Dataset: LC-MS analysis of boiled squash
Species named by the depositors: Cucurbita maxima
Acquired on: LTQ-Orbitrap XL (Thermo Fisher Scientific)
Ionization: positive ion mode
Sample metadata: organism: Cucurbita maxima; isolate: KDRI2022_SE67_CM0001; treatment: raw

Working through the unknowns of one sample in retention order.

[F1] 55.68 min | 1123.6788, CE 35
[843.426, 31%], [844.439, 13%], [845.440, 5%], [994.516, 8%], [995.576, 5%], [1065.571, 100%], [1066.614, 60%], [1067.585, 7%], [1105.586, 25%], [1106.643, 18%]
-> Tentative composition C60H92N8NaO11+. This scan alone may not settle the call. Some main peaks are unassigned, so the spectrum may be mixed.

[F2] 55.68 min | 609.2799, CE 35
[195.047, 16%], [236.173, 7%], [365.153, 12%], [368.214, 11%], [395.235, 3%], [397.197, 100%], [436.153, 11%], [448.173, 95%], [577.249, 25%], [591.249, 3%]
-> Tentatively Reserpine, COC(=O)C1C2CC3c4[nH]c5cc(OC)ccc5c4CCN3CC2CC(OC(=O)c2cc(OC)c(OC)c(OC)c2)C1OC (C33H40N2O9, [M+H]+). This scan alone may not settle the call.
Peaks:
- m/z 577.249 C32H37N2O8+ loss of CH4O
Ranked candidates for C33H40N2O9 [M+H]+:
- Reserpine, COC(=O)C1C2CC3c4[nH]c5cc(OC)ccc5c4CCN3CC2CC(OC(=O)c2cc(OC)c(OC)c(OC)c2)C1OC: 0.51
- Methoserpidine, COC(=O)C1C2CC3c4[nH]c5ccc(OC)cc5c4CCN3CC2CC(OC(=O)c2cc(OC)c(OC)c(OC)c2)C1OC: 0.09
- other: 0.40

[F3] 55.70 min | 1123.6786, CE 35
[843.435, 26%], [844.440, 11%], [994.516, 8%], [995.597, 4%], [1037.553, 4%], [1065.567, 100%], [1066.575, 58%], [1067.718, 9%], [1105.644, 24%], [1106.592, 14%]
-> Tentative composition C60H92N8NaO11+. This scan alone may not settle the call. Some main peaks are unassigned, so the spectrum may be mixed.

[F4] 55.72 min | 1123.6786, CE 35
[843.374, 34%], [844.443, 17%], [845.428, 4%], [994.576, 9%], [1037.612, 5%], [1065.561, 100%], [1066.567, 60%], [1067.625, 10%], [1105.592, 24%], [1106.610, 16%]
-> Tentative composition C60H92N8NaO11+. This scan alone may not settle the call. Some main peaks are unassigned, so the spectrum may be mixed.

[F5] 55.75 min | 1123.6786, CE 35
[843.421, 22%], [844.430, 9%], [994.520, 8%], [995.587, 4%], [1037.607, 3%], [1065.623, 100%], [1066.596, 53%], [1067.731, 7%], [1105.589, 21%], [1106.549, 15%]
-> [M+Na]+ of C60H92N8O11; a weak lead is Aureobasidin A, CCC(C)C1NC(=O)C2CCCN2C(=O)C(Cc2ccccc2)N(C)C(=O)C(Cc2ccccc2)NC(=O)C(C(C)C)N(C)C(=O)C(C(C)CC)OC(=O)C(C(C)(C)O)N(C)C(=O)C(CC(C)C)NC(=O)C(C(C)C)N(C)C1=O or something close to it. This scan alone may not settle the call.
Peaks:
- m/z 1065.623 C58H86N6NaO11+ loss of C2H6N2
- m/z 994.520 C52H73N7NaO11+
Ranked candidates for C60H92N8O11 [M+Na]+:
- Aureobasidin A, CCC(C)C1NC(=O)C2CCCN2C(=O)C(Cc2ccccc2)N(C)C(=O)C(Cc2ccccc2)NC(=O)C(C(C)C)N(C)C(=O)C(C(C)CC)OC(=O)C(C(C)(C)O)N(C)C(=O)C(CC(C)C)NC(=O)C(C(C)C)N(C)C1=O: 0.14
- other: 0.86

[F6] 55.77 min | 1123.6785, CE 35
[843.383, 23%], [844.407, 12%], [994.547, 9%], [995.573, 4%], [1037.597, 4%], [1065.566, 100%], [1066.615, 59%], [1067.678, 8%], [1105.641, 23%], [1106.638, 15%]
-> Tentative composition C60H92N8NaO11+. This scan alone may not settle the call.
Peaks:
- m/z 1066.615 C57H85N7NaO11+ loss of C3H7N
- m/z 994.547 C54H77N5NaO11+
- m/z 843.383 C42H56N6NaO11+

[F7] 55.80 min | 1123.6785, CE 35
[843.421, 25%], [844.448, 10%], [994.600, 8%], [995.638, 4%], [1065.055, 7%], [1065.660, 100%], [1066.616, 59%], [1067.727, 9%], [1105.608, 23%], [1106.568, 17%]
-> [M+Na]+ of C60H92N8O11; a weak lead is Aureobasidin A, CCC(C)C1NC(=O)C2CCCN2C(=O)C(Cc2ccccc2)N(C)C(=O)C(Cc2ccccc2)NC(=O)C(C(C)C)N(C)C(=O)C(C(C)CC)OC(=O)C(C(C)(C)O)N(C)C(=O)C(CC(C)C)NC(=O)C(C(C)C)N(C)C1=O or something close to it. This scan alone may not settle the call.
Peaks:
- m/z 1066.616 C57H85N7NaO11+ loss of C3H7N
Ranked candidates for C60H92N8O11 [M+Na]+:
- Aureobasidin A, CCC(C)C1NC(=O)C2CCCN2C(=O)C(Cc2ccccc2)N(C)C(=O)C(Cc2ccccc2)NC(=O)C(C(C)C)N(C)C(=O)C(C(C)CC)OC(=O)C(C(C)(C)O)N(C)C(=O)C(CC(C)C)NC(=O)C(C(C)C)N(C)C1=O: 0.14
- other: 0.86

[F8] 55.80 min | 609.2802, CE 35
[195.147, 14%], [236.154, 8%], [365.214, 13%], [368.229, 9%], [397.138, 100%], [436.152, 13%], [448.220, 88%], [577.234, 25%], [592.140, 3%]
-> Tentatively Reserpine, COC(=O)C1C2CC3c4[nH]c5cc(OC)ccc5c4CCN3CC2CC(OC(=O)c2cc(OC)c(OC)c(OC)c2)C1OC (C33H40N2O9, [M+H]+). This scan alone may not settle the call.
Peaks:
- m/z 397.138 C21H21N2O6+
Ranked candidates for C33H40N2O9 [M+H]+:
- Reserpine, COC(=O)C1C2CC3c4[nH]c5cc(OC)ccc5c4CCN3CC2CC(OC(=O)c2cc(OC)c(OC)c(OC)c2)C1OC: 0.56
- Methoserpidine, COC(=O)C1C2CC3c4[nH]c5ccc(OC)cc5c4CCN3CC2CC(OC(=O)c2cc(OC)c(OC)c(OC)c2)C1OC: 0.09
- other: 0.35

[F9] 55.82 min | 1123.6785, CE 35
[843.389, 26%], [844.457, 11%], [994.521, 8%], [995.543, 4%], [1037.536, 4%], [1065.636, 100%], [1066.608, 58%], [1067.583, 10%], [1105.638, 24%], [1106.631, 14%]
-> [M+Na]+ of C60H92N8O11; a weak lead is Aureobasidin A, CCC(C)C1NC(=O)C2CCCN2C(=O)C(Cc2ccccc2)N(C)C(=O)C(Cc2ccccc2)NC(=O)C(C(C)C)N(C)C(=O)C(C(C)CC)OC(=O)C(C(C)(C)O)N(C)C(=O)C(CC(C)C)NC(=O)C(C(C)C)N(C)C1=O or something close to it.
Peaks:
- m/z 995.543 C53H76N6NaO11+
- m/z 994.521 C52H73N7NaO11+

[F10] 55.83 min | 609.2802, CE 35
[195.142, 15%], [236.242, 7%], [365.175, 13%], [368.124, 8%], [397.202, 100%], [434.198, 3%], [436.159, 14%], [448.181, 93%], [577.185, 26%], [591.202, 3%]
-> Tentatively Reserpine, COC(=O)C1C2CC3c4[nH]c5cc(OC)ccc5c4CCN3CC2CC(OC(=O)c2cc(OC)c(OC)c(OC)c2)C1OC (C33H40N2O9, [M+H]+). This scan alone may not settle the call.
Peaks:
- m/z 436.159 C21H26NO9+
- m/z 397.202 C24H29O5+
- m/z 365.175 C23H25O4+
Ranked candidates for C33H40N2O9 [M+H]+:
- Reserpine, COC(=O)C1C2CC3c4[nH]c5cc(OC)ccc5c4CCN3CC2CC(OC(=O)c2cc(OC)c(OC)c(OC)c2)C1OC: 0.50
- Methoserpidine, COC(=O)C1C2CC3c4[nH]c5ccc(OC)cc5c4CCN3CC2CC(OC(=O)c2cc(OC)c(OC)c(OC)c2)C1OC: 0.09
- other: 0.41

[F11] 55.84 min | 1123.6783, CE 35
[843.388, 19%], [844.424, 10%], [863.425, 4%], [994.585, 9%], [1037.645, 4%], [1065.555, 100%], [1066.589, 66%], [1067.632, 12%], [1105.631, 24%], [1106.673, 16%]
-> Tentative composition C60H92N8NaO11+. This scan alone may not settle the call. Some main peaks are unassigned, so the spectrum may be mixed.

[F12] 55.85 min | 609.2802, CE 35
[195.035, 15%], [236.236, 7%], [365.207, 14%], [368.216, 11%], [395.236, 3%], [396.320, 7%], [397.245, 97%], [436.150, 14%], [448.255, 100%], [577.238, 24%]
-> Tentative composition C33H41N2O9+. This scan alone may not settle the call.

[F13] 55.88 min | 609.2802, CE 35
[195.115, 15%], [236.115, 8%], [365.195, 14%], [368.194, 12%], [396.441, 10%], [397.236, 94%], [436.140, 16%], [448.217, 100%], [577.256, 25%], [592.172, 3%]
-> Tentatively Reserpine, COC(=O)C1C2CC3c4[nH]c5cc(OC)ccc5c4CCN3CC2CC(OC(=O)c2cc(OC)c(OC)c(OC)c2)C1OC (C33H40N2O9, [M+H]+). This scan alone may not settle the call.
Peaks:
- m/z 577.256 C32H37N2O8+ loss of CH4O
- m/z 436.140 C24H22NO7+
- m/z 195.115 C10H15N2O2+
Ranked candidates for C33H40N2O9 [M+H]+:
- Reserpine, COC(=O)C1C2CC3c4[nH]c5cc(OC)ccc5c4CCN3CC2CC(OC(=O)c2cc(OC)c(OC)c(OC)c2)C1OC: 0.58
- Methoserpidine, COC(=O)C1C2CC3c4[nH]c5ccc(OC)cc5c4CCN3CC2CC(OC(=O)c2cc(OC)c(OC)c(OC)c2)C1OC: 0.05
- other: 0.37

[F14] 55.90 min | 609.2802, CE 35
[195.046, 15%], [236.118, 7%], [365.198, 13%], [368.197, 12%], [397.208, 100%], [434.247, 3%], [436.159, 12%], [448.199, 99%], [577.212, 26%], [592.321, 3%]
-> Tentatively Reserpine, COC(=O)C1C2CC3c4[nH]c5cc(OC)ccc5c4CCN3CC2CC(OC(=O)c2cc(OC)c(OC)c(OC)c2)C1OC (C33H40N2O9, [M+H]+).
Peaks:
- m/z 448.199 C23H30NO8+
- m/z 436.159 C21H26NO9+
Ranked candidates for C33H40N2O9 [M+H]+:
- Reserpine, COC(=O)C1C2CC3c4[nH]c5cc(OC)ccc5c4CCN3CC2CC(OC(=O)c2cc(OC)c(OC)c(OC)c2)C1OC: 0.56
- other: 0.44

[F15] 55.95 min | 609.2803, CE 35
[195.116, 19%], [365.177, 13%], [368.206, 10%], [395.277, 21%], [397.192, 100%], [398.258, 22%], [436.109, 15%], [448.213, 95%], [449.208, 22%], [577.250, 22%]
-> [M+H]+ of C33H40N2O9; a weak lead is Methoserpidine, COC(=O)C1C2CC3c4[nH]c5ccc(OC)cc5c4CCN3CC2CC(OC(=O)c2cc(OC)c(OC)c(OC)c2)C1OC or something close to it. This scan alone may not settle the call.
Peaks:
- m/z 577.250 C32H37N2O8+ loss of CH4O
- m/z 448.213 C27H30NO5+
- m/z 368.206 C19H30NO6+
- m/z 195.116 C15H15+
Ranked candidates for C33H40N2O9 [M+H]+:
- Reserpine, COC(=O)C1C2CC3c4[nH]c5cc(OC)ccc5c4CCN3CC2CC(OC(=O)c2cc(OC)c(OC)c(OC)c2)C1OC: 0.30
- Methoserpidine, COC(=O)C1C2CC3c4[nH]c5ccc(OC)cc5c4CCN3CC2CC(OC(=O)c2cc(OC)c(OC)c(OC)c2)C1OC: 0.20
- other: 0.50
